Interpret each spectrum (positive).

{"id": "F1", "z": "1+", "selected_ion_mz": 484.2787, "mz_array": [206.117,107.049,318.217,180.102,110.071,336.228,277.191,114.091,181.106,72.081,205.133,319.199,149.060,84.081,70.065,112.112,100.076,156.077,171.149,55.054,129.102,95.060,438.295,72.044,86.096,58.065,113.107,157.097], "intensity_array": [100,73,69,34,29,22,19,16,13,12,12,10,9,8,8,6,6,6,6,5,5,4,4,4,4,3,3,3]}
Tentatively CC(=O)NCCCCN(CCCNC(=O)CCc1ccc(O)cc1)C(=O)CCc1ccc(O)cc1 (C27H37N3O5, [M+H]+). Estimated probability 0.62. Retention time: 4.5 min.
Assigned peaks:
  336.228 C18H30N3O3+
  318.217 C18H28N3O2+
  277.191 C16H25N2O2+
  206.117 C12H16NO2+
  205.133 C12H17N2O+
  180.102 C10H14NO2+
  171.149 C9H19N2O+
  156.077 C6H10N3O2+
  149.060 C9H9O2+
  129.102 C6H13N2O+
  114.091 C6H12NO+
  112.112 C7H14N+
  110.071 C5H8N3+
  107.049 C7H7O+
  100.076 C5H10NO+
  95.060 C5H7N2+
  84.081 C5H10N+
  72.081 C4H10N+
  70.065 C4H8N+
  55.054 C4H7+
Ranked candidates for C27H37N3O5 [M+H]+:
  CC(=O)NCCCCN(CCCNC(=O)CCc1ccc(O)cc1)C(=O)CCc1ccc(O)cc1 (62%)
  none of these (38%)

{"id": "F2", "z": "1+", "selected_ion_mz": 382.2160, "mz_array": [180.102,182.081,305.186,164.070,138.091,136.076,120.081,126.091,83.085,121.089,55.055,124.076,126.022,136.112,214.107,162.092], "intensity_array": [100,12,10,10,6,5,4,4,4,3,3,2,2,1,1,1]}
Tentative formulas, best first: C19H32N3O3S+ (97% of fragment height). If right, neutral C19H31N3O3S, [M+H]+. If C19H32N3O3S+: fragments: 305.186 C17H25N2O3+, 182.081 C9H12NO3+, 180.102 C10H14NO2+, 164.070 C9H10NO2+, 138.091 C8H12NO+, 136.076 C8H10NO+, 120.081 C8H10N+. Retention time: 4.6 min.

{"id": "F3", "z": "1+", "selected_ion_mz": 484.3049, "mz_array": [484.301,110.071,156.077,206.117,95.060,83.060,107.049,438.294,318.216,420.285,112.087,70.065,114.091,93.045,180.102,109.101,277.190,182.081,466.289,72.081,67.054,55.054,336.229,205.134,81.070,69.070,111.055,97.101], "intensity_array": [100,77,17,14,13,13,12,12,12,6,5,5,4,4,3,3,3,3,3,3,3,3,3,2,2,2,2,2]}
Small ions: 156.077 C6H10N3O2+, 114.091 C6H12NO+, 112.087 C5H10N3+, 110.071 C5H8N3+, 107.049 C7H7O+, 95.060 C5H7N2+, 93.045 C5H5N2+, 83.060 C4H7N2+, 70.065 C4H8N+. Retention time: 4.6 min.

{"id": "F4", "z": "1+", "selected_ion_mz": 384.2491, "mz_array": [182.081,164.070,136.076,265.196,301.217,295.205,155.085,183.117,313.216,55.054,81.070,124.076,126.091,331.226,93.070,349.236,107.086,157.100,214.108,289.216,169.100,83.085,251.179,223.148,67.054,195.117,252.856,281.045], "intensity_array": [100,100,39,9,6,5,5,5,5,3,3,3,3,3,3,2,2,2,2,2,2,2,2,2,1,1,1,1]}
Small ions: 155.085 C12H11+, 136.076 C8H10NO+. Tentative formulas, best first: C19H34N3O5+ (84% of fragment height). Retention time: 4.7 min.

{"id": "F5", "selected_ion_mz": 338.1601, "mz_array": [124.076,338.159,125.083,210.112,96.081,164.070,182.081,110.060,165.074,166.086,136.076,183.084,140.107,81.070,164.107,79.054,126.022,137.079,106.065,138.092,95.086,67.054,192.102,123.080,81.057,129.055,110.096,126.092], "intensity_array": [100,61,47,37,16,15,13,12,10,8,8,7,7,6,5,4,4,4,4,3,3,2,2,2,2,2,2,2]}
Likely formula C17H23NO6 ([M+H]+, ion C17H24NO6+). Estimated probability 0.82. Retention time: 4.7 min.
Assigned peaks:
  338.159 precursor
  210.112 C11H16NO3+
  182.081 C9H12NO3+
  166.086 C9H12NO2+
  164.107 C10H14NO+
  164.070 C9H10NO2+
  140.107 C8H14NO+
  136.076 C8H10NO+
  124.076 C7H10NO+
  110.060 C6H8NO+
  106.065 C7H8N+
  96.081 C6H10N+
  81.070 C6H9+
  79.054 C6H7+

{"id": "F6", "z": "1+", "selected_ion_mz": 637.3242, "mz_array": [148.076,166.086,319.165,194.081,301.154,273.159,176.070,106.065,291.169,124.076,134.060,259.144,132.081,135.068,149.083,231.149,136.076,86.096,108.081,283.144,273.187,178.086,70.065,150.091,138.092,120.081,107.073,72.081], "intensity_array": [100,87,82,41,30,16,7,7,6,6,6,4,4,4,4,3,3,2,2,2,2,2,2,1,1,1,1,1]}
Best ion formula, uncertain: C34H45N4O8+. Estimated probability 0.51. Retention time: 4.8 min.
Assigned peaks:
  319.165 C17H23N2O4+
  301.154 C17H21N2O3+
  291.169 C16H23N2O3+
  273.159 C16H21N2O2+
  259.144 C15H19N2O2+
  194.081 C10H12NO3+
  176.070 C10H10NO2+
  166.086 C9H12NO2+
  148.076 C9H10NO+
  134.060 C8H8NO+
  124.076 C7H10NO+
  106.065 C7H8N+

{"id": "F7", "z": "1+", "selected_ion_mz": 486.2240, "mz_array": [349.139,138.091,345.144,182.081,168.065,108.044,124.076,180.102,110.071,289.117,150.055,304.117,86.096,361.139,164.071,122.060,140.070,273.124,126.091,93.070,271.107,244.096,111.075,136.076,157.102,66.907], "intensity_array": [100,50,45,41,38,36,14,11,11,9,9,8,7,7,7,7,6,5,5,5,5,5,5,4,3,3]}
Best ion formula, uncertain: C25H32N3O7+. A better scan would help confirm this. Estimated probability 0.78. Retention time: 4.8 min.
Assigned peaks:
  361.139 C18H21N2O6+
  349.139 C17H21N2O6+
  345.144 C18H21N2O5+
  304.117 C16H18NO5+
  289.117 C15H17N2O4+
  273.124 C15H17N2O3+
  271.107 C15H15N2O3+
  182.081 C9H12NO3+
  180.102 C10H14NO2+
  168.065 C8H10NO3+
  164.071 C9H10NO2+
  150.055 C8H8NO2+
  140.070 C7H10NO2+
  138.091 C8H12NO+
  126.091 C7H12NO+
  124.076 C7H10NO+
  122.060 C7H8NO+
  110.071 C5H8N3+
  108.044 C6H6NO+
  93.070 C7H9+
  86.096 C5H12N+

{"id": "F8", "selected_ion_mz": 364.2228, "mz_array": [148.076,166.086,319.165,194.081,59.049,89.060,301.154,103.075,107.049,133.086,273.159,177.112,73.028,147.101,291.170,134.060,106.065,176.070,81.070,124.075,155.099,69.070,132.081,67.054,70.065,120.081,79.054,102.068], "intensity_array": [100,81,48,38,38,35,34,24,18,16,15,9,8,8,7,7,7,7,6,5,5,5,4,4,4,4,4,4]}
Mass differences fit C2H7N to 319.165, C3H9NO2 to 273.159. Tentative formulas, best first: C19H30N3O4+ (100% of fragment height). If right, neutral C19H29N3O4, [M+H]+. If C19H30N3O4+: assigned ions: 319.165 C17H23N2O4+, 301.154 C17H21N2O3+, 291.170 C16H23N2O3+, 273.159 C16H21N2O2+, 194.081 C10H12NO3+, 176.070 C10H10NO2+, 166.086 C9H12NO2+, 148.076 C9H10NO+, 147.101 C7H15O3+, 134.060 C8H8NO+, 132.081 C9H10N+, 124.075 C7H10NO+, 107.049 C7H7O+, 106.065 C7H8N+, 103.075 C5H11O2+, 81.070 C6H9+, 73.028 C3H5O2+, 69.070 C5H9+, 67.054 C5H7+, 59.049 C3H7O+. Retention time: 4.9 min.

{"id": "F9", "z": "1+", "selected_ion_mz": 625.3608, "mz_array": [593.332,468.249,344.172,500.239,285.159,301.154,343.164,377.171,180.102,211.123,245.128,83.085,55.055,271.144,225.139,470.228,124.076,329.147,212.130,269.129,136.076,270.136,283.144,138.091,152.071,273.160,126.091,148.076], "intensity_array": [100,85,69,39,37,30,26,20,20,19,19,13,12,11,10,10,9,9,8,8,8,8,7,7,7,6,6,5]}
Mass differences fit CH4O to 593.332. Small ions: 152.071 C8H10NO2+, 138.091 C8H12NO+, 136.076 C8H10NO+, 126.091 C7H12NO+, 124.076 C7H10NO+, 83.085 C6H11+, 55.055 C4H7+. Retention time: 4.9 min.

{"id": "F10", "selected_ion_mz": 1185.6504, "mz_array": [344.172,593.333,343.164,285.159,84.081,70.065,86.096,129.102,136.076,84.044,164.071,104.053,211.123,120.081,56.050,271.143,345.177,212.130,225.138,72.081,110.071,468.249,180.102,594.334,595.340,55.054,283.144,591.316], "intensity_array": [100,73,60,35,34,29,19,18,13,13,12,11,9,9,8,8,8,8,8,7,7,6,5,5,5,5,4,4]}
Small ions: 136.076 C8H10NO+, 129.102 C6H13N2O+, 120.081 C8H10N+, 110.071 C5H8N3+, 86.096 C5H12N+, 84.081 C5H10N+, 84.044 C4H6NO+, 72.081 C4H10N+, 70.065 C4H8N+, 56.050 C3H6N+. Retention time: 4.9 min.

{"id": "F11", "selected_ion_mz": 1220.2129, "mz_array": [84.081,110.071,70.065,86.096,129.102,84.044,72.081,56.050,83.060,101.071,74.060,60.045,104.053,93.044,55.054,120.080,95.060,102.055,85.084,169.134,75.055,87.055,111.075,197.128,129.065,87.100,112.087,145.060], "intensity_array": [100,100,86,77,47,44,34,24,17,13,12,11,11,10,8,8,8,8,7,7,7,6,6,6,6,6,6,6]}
Small ions: 169.134 C9H17N2O+, 145.060 C5H9N2O3+, 129.102 C6H13N2O+, 129.065 C5H9N2O2+, 120.080 C8H10N+, 112.087 C5H10N3+, 110.071 C5H8N3+, 102.055 C4H8NO2+, 101.071 C4H9N2O+, 95.060 C5H7N2+, 93.044 C5H5N2+, 87.055 C3H7N2O+, 86.096 C5H12N+, 84.081 C5H10N+, 84.044 C4H6NO+, 83.060 C4H7N2+, 75.055 C2H7N2O+, 74.060 C3H8NO+, 72.081 C4H10N+, 70.065 C4H8N+, 60.045 C2H6NO+, 56.050 C3H6N+, 55.054 C4H7+. Retention time: 4.9 min.

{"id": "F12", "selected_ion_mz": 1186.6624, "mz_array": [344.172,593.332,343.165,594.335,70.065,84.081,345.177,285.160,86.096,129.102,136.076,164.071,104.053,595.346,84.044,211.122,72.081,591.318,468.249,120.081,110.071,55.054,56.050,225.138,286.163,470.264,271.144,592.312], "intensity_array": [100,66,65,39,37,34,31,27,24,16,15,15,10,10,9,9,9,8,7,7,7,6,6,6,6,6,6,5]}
Best ion formula, uncertain: C59H88N13O13+. Estimated probability 0.56. Retention time: 4.9 min.
Assigned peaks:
  343.165 C19H23N2O4+
  285.160 C17H21N2O2+
  271.144 C16H19N2O2+
  225.138 C15H17N2+
  211.122 C14H15N2+
  164.071 C9H10NO2+
  136.076 C8H10NO+
  129.102 C6H13N2O+
  120.081 C8H10N+
  110.071 C5H8N3+
  86.096 C5H12N+
  84.081 C5H10N+
  84.044 C4H6NO+
  72.081 C4H10N+
  70.065 C4H8N+
  56.050 C3H6N+
  55.054 C4H7+

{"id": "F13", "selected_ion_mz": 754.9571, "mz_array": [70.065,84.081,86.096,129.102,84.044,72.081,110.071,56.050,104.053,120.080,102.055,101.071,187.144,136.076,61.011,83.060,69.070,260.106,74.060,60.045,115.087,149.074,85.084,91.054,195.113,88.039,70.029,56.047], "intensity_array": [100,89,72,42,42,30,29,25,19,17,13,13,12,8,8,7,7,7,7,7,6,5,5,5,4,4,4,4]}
Small ions: 136.076 C8H10NO+, 129.102 C6H13N2O+, 120.080 C8H10N+, 115.087 C5H11N2O+, 110.071 C5H8N3+, 102.055 C4H8NO2+, 101.071 C4H9N2O+, 86.096 C5H12N+, 84.081 C5H10N+, 84.044 C4H6NO+, 83.060 C4H7N2+, 74.060 C3H8NO+, 72.081 C4H10N+, 70.065 C4H8N+, 69.070 C5H9+, 60.045 C2H6NO+, 56.050 C3H6N+. Retention time: 4.9 min.

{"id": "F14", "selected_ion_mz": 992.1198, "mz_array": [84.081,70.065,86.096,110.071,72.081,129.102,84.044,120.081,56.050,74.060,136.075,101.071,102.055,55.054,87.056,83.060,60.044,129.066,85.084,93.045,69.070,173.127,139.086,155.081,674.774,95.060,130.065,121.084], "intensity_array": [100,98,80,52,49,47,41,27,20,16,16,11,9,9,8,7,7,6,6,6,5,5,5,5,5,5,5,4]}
Small ions: 155.081 C7H11N2O2+, 139.086 C7H11N2O+, 136.075 C8H10NO+, 129.102 C6H13N2O+, 129.066 C5H9N2O2+, 120.081 C8H10N+, 110.071 C5H8N3+, 102.055 C4H8NO2+, 101.071 C4H9N2O+, 93.045 C5H5N2+, 87.056 C3H7N2O+, 86.096 C5H12N+, 84.081 C5H10N+, 84.044 C4H6NO+, 83.060 C4H7N2+, 74.060 C3H8NO+, 72.081 C4H10N+, 70.065 C4H8N+, 69.070 C5H9+, 60.044 C2H6NO+, 56.050 C3H6N+, 55.054 C4H7+. Retention time: 4.9 min.

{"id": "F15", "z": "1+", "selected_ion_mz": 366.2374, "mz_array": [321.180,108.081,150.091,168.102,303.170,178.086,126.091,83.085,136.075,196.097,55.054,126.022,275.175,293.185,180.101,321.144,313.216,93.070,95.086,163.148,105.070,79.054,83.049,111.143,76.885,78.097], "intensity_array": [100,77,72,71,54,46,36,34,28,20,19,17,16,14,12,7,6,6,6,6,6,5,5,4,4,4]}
Mass differences fit C2H7N to 321.180, C3H9NO2 to 275.175. Small ions: 163.148 C12H19+, 150.091 C9H12NO+, 136.075 C8H10NO+, 126.091 C7H12NO+, 108.081 C7H10N+, 105.070 C8H9+, 95.086 C7H11+, 93.070 C7H9+, 83.085 C6H11+, 79.054 C6H7+, 55.054 C4H7+. Tentative formulas, best first: C19H32N3O4+ (93% of fragment height). Retention time: 4.9 min.

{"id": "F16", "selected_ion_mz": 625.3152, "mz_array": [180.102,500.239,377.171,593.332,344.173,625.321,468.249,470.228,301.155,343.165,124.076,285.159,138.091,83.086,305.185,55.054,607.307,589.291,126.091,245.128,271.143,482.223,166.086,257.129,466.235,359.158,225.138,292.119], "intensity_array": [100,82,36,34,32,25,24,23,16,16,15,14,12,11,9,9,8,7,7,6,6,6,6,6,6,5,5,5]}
Small ions: 138.091 C8H12NO+, 124.076 C7H10NO+, 83.086 C6H11+, 55.054 C4H7+. Retention time: 4.9 min.

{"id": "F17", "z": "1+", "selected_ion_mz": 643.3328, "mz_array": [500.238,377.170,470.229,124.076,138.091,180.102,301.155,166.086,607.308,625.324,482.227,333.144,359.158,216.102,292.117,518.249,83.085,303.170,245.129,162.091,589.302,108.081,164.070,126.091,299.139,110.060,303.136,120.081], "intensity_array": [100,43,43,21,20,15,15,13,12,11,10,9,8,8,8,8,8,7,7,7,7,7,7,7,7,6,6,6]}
Best ion formula, uncertain: C33H47N4O9+. Another ion of the same compound would help confirm this. Estimated probability 0.63. Retention time: 5.0 min.
Assigned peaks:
  625.324 C33H45N4O8+
  589.302 C33H41N4O6+
  518.249 C26H36N3O8+
  500.238 C26H34N3O7+
  482.227 C26H32N3O6+
  470.229 C25H32N3O6+
  377.170 C19H25N2O6+
  333.144 C17H21N2O5+
  303.170 C17H23N2O3+
  301.155 C17H21N2O3+
  299.139 C17H19N2O3+
  292.117 C15H18NO5+
  245.129 C14H17N2O2+
  216.102 C13H14NO2+
  180.102 C10H14NO2+
  166.086 C9H12NO2+
  164.070 C9H10NO2+
  162.091 C10H12NO+
  138.091 C8H12NO+
  126.091 C7H12NO+
  124.076 C7H10NO+
  120.081 C8H10N+
  110.060 C6H8NO+
  108.081 C7H10N+
  83.085 C6H11+

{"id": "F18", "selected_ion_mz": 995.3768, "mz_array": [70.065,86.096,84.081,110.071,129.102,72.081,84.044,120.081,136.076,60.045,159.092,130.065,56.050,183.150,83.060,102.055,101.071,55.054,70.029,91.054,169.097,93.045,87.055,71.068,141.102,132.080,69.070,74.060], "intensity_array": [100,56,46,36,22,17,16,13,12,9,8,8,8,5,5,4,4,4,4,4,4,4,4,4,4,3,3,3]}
Small ions: 159.092 C10H11N2+, 136.076 C8H10NO+, 130.065 C9H8N+, 129.102 C6H13N2O+, 120.081 C8H10N+, 110.071 C5H8N3+, 86.096 C5H12N+, 84.081 C5H10N+, 84.044 C4H6NO+, 72.081 C4H10N+, 70.065 C4H8N+, 60.045 C2H6NO+, 56.050 C3H6N+. Retention time: 5.0 min.

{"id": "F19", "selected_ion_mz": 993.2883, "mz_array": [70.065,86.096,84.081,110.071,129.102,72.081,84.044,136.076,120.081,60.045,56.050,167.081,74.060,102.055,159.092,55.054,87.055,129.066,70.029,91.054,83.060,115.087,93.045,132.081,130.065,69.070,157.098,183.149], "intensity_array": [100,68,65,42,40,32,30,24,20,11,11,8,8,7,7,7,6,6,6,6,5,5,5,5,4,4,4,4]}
Small ions: 167.081 C8H11N2O2+, 159.092 C10H11N2+, 136.076 C8H10NO+, 129.102 C6H13N2O+, 129.066 C5H9N2O2+, 120.081 C8H10N+, 115.087 C5H11N2O+, 110.071 C5H8N3+, 102.055 C4H8NO2+, 91.054 C7H7+, 87.055 C3H7N2O+, 86.096 C5H12N+, 84.081 C5H10N+, 84.044 C4H6NO+, 83.060 C4H7N2+, 74.060 C3H8NO+, 72.081 C4H10N+, 70.065 C4H8N+, 70.029 C3H4NO+, 60.045 C2H6NO+, 56.050 C3H6N+, 55.054 C4H7+. Retention time: 5.0 min.

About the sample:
Source: Mus musculus
Acquired on: Q Exactive
Data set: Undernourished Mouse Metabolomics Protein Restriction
